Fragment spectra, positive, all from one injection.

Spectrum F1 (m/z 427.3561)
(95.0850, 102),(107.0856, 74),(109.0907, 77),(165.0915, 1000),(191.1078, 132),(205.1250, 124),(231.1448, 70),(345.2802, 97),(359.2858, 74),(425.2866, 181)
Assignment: Formula candidates: C29H47O2+ (score 0.11, explains 30%). By mass alone: 165.0915 C10H13O2+, 107.0856 C8H11+, 95.0850 C7H11+. It comes off at 402 s.

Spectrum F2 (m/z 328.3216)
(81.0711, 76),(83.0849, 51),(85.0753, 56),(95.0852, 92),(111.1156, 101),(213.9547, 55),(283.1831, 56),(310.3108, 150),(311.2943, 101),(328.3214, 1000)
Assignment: Tentatively NAE 18:0, CCCCCCCCCCCCCCCCCC(=O)NCCO or a related isomer (C20H41NO2, [M+H]+). It comes off at 403 s.

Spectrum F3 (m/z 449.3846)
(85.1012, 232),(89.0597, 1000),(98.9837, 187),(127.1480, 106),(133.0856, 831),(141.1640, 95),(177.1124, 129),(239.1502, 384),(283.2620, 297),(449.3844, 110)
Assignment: Tentatively CCCCCCCCCCCCCCCOCCOCCOCCOCCOCCO or a related isomer (C25H52O6, [M+H]+). It comes off at 418 s.
Ranked candidates for C25H52O6 [M+H]+: CCCCCCCCCCCCCCCOCCOCCOCCOCCOCCO (23%) | something else (77%)
Fragment ions: m/z 85.1012 C6H13+ | m/z 127.1480 C9H19+ | m/z 141.1640 C10H21+ | m/z 449.3844 C25H53O6+ (precursor)

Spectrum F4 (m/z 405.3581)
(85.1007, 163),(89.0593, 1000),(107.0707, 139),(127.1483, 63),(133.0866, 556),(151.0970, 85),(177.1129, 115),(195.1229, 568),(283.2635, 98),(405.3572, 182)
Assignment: Tentatively 2-[2-[2-(2-pentadecoxyethoxy)ethoxy]ethoxy]ethanol, CCCCCCCCCCCCCCCOCCOCCOCCOCCO or a related isomer (C23H48O5, [M+H]+). Class: Organooxygen compounds. It comes off at 419 s.
Ranked candidates for C23H48O5 [M+H]+: 2-[2-[2-(2-pentadecoxyethoxy)ethoxy]ethoxy]ethanol, CCCCCCCCCCCCCCCOCCOCCOCCOCCO (69%) | something else (31%)
Fragment ions: m/z 85.1007 C6H13+ | m/z 107.0707 C4H11O3+ | m/z 127.1483 C9H19+ | m/z 151.0970 C6H15O4+ | m/z 195.1229 C8H19O5+ | m/z 405.3572 C23H49O5+ (precursor)

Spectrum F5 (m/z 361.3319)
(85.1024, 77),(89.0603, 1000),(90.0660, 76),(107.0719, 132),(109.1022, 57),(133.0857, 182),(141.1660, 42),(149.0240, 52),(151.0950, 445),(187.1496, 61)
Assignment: Tentatively 2-[2-(2-pentadecoxyethoxy)ethoxy]ethanol, CCCCCCCCCCCCCCCOCCOCCOCCO or a related isomer (C21H44O4, [M+H]+). Class: Organooxygen compounds. This scan alone may not settle the call. It comes off at 421 s.
Ranked candidates for C21H44O4 [M+H]+: 2-[2-(2-pentadecoxyethoxy)ethoxy]ethanol, CCCCCCCCCCCCCCCOCCOCCOCCO (62%) | something else (38%)
Fragment ions: m/z 109.1022 C8H13+

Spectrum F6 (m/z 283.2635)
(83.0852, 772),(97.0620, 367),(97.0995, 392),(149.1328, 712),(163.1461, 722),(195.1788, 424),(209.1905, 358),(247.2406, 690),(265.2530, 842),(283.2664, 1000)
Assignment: Precursor loses H2O to 265.2530. By mass alone: 83.0852 C6H11+. It comes off at 421 s.

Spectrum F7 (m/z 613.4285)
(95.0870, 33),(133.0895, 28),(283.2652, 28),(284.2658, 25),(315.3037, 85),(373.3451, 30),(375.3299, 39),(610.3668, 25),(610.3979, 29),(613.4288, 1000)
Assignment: Unassigned. It comes off at 422 s.

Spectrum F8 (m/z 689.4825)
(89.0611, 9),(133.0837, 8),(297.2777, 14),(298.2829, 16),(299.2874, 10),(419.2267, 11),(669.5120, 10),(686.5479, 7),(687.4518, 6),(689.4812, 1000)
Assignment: Best ion formula, uncertain: C35H70NaO11+. Another ion of the same compound would help confirm this. It comes off at 426 s.

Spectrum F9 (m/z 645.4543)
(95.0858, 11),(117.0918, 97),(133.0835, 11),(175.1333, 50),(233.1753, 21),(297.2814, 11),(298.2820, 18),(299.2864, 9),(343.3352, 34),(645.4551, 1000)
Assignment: Best ion formula, uncertain: C33H66NaO10+. Another ion of the same compound would help confirm this. It comes off at 427 s.
Fragment ions: m/z 95.0858 C7H11+ | m/z 117.0918 C6H13O2+ | m/z 175.1333 C9H19O3+ | m/z 233.1753 C12H25O4+ | m/z 343.3352 C25H43+ | m/z 645.4551 C33H66NaO10+ (precursor)

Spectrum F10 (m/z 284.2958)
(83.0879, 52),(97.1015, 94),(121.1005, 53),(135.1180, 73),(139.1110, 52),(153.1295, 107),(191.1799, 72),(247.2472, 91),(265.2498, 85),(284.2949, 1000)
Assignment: Best ion formula, uncertain: C18H38NO+. This scan alone may not settle the call. It comes off at 427 s.

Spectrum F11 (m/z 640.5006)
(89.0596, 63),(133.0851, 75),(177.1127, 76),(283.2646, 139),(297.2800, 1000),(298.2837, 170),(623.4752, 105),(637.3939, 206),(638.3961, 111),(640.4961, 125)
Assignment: Likely formula C33H66O10 ([M+NH4]+, ion C33H70NO10+). It comes off at 434 s.

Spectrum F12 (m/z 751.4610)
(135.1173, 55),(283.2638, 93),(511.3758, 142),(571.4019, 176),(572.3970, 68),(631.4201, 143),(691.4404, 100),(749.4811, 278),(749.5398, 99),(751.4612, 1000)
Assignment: Best ion formula, uncertain: C39H68NaO12+. It comes off at 436 s.

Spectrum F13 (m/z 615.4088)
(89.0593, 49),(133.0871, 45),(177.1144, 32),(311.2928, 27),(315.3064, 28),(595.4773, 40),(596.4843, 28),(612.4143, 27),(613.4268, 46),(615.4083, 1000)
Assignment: By mass alone: 89.0593 C4H9O2+. It comes off at 438 s.

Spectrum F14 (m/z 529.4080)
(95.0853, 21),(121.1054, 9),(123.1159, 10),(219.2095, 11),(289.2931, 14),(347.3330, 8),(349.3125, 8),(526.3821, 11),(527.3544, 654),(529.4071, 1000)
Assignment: Best ion formula, uncertain: C28H58NaO7+. Another ion of the same compound would help confirm this. It comes off at 439 s.

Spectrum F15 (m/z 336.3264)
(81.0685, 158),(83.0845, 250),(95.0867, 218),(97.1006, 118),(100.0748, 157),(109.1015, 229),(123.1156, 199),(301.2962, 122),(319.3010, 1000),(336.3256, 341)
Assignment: Composition C22H42NO+; not identified further. It comes off at 443 s.

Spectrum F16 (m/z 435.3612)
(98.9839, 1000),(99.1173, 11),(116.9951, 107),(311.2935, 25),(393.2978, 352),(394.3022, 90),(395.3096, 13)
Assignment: Tentatively Tris(2-ethylhexyl)phosphate, CCCCC(CC)COP(=O)(OCC(CC)CCCC)OCC(CC)CCCC or a related isomer (C24H51O4P, [M+H]+). Class: Organic phosphoric acids and derivatives. It comes off at 465 s.
Ranked candidates for C24H51O4P [M+H]+: Tris(2-ethylhexyl)phosphate, CCCCC(CC)COP(=O)(OCC(CC)CCCC)OCC(CC)CCCC (33%) | trioctyl phosphate, CCCCCCCCOP(=O)(OCCCCCCCC)OCCCCCCCC (12%) | trioctan-4-yl phosphate, CCCCC(CCC)OP(=O)(OC(CCC)CCCC)OC(CCC)CCCC (4%) | tris(6-methylheptan-2-yl) phosphate, CC(C)CCCC(C)OP(=O)(OC(C)CCCC(C)C)OC(C)CCCC(C)C (4%) | trioctan-2-yl phosphate, CCCCCCC(C)OP(=O)(OC(C)CCCCCC)OC(C)CCCCCC (3%) | something else (44%)
Fragment ions: m/z 98.9839 H4O4P+

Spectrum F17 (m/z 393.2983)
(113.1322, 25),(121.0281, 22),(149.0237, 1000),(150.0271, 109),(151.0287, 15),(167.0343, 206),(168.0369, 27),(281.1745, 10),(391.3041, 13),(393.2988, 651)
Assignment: Likely formula C22H42O4 ([M+Na]+, ion C22H42NaO4+). It comes off at 468 s.

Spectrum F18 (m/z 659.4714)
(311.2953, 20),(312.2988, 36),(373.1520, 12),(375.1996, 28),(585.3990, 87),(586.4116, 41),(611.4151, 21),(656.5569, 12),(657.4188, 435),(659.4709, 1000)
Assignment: Best ion formula, uncertain: C34H68NaO10+. This scan alone may not settle the call. It comes off at 468 s.

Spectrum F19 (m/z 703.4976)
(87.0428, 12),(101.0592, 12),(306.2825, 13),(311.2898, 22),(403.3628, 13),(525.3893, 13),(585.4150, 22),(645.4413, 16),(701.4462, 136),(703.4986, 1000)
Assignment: Not annotated. It comes off at 468 s.

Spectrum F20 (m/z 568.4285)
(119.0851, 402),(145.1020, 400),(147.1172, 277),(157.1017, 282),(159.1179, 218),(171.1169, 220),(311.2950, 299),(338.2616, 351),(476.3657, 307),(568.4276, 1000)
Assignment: By mass alone: 171.1169 C13H15+, 157.1017 C12H13+, 147.1172 C11H15+, 119.0851 C9H11+. It comes off at 470 s.

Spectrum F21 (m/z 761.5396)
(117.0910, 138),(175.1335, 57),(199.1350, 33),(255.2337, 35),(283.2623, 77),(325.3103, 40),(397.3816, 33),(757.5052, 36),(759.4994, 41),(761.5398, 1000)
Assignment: By mass alone: 117.0910 C6H13O2+. It comes off at 471 s.

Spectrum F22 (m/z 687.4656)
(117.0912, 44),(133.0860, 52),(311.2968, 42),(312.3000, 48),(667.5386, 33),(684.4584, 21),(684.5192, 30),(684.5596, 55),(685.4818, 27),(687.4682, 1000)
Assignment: By mass alone: 133.0860 C6H13O3+, 117.0912 C6H13O2+. It comes off at 478 s.

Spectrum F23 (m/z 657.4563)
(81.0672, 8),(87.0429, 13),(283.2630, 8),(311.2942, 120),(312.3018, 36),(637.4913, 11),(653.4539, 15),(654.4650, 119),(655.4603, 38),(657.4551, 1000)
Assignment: Likely formula C34H66O10 ([M+Na]+, ion C34H66NaO10+). It comes off at 479 s.

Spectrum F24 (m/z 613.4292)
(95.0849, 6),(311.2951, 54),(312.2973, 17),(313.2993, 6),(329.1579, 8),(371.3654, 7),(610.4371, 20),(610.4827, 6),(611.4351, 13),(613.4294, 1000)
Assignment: Best ion formula, uncertain: C32H62NaO9+. It comes off at 479 s.
Ranked candidates for C32H62O9 [M+Na]+: CCCCCCCCCCCCCCCCCC(=O)OCCOCCOCCOCCOCCOCCOC(C)=O (36%) | CCCCCCCCCCCCCCCCCC(=O)OCCOCC(OCCO)C1OCC(OCC)C1OCCO (in silico) (5%) | something else (59%)
Fragment ions: m/z 95.0849 C7H11+ | m/z 311.2951 C20H39O2+ | m/z 329.1579 C14H26NaO7+ | m/z 613.4294 C32H62NaO9+ (precursor)

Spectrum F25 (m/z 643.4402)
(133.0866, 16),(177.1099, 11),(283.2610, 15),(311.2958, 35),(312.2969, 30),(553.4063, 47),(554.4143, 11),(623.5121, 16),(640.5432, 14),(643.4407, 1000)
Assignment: Unknown. It comes off at 480 s.

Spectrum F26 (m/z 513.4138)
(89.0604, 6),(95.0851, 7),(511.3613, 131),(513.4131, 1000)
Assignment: Composition C28H58NaO6+; not identified further. Another ion of the same compound would help confirm this. It comes off at 482 s.

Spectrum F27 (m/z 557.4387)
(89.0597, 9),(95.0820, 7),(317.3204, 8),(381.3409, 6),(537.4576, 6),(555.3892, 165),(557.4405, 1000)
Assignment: Best ion formula, uncertain: C30H62NaO7+. Another ion of the same compound would help confirm this. It comes off at 482 s.

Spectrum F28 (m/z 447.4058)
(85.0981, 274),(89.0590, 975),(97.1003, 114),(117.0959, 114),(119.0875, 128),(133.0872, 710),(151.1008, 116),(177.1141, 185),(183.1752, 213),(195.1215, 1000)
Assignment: Composition C26H55O5+; not identified further. It comes off at 485 s.

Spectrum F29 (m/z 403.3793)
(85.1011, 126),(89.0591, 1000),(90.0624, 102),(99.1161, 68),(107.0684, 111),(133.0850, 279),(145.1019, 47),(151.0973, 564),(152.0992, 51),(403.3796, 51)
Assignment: Likely formula C24H50O4 ([M+H]+, ion C24H51O4+). This scan alone may not settle the call. It comes off at 485 s.
Ranked candidates for C24H50O4 [M+H]+: 2-[2-(2-octadecoxyethoxy)ethoxy]ethanol, CCCCCCCCCCCCCCCCCCOCCOCCOCCO (31%) | something else (69%)
Fragment ions: m/z 85.1011 C6H13+ | m/z 99.1161 C7H15+ | m/z 151.0973 C6H15O4+ | m/z 403.3796 C24H51O4+ (precursor)

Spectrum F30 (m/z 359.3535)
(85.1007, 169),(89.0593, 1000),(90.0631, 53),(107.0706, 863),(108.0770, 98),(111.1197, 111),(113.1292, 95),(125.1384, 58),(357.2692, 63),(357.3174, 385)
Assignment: Best ion formula, uncertain: C22H47O3+. This scan alone may not settle the call. It comes off at 486 s.
Ranked candidates for C22H46O3 [M+H]+: 2-(2-octadecoxyethoxy)ethanol, CCCCCCCCCCCCCCCCCCOCCOCCO (14%) | 2-methoxy-3-octadecoxypropan-1-ol, CCCCCCCCCCCCCCCCCCOCC(CO)OC (9%) | 1-methoxy-3-octadecoxypropan-2-ol, CCCCCCCCCCCCCCCCCCOCC(O)COC (7%) | 2-[2-(16-methylheptadecoxy)ethoxy]ethanol, CC(C)CCCCCCCCCCCCCCCOCCOCCO (6%) | 4-octadecoxybutane-1,3-diol, CCCCCCCCCCCCCCCCCCOCC(O)CCO (4%) | something else (60%)
Fragment ions: m/z 85.1007 C6H13+ | m/z 107.0706 C4H11O3+

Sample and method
Sample origin: Homo sapiens
Mass spectrometer: maXis
Sample: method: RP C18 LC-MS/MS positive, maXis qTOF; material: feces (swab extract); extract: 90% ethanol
Dataset: AMG 500 antibiotics 09222016
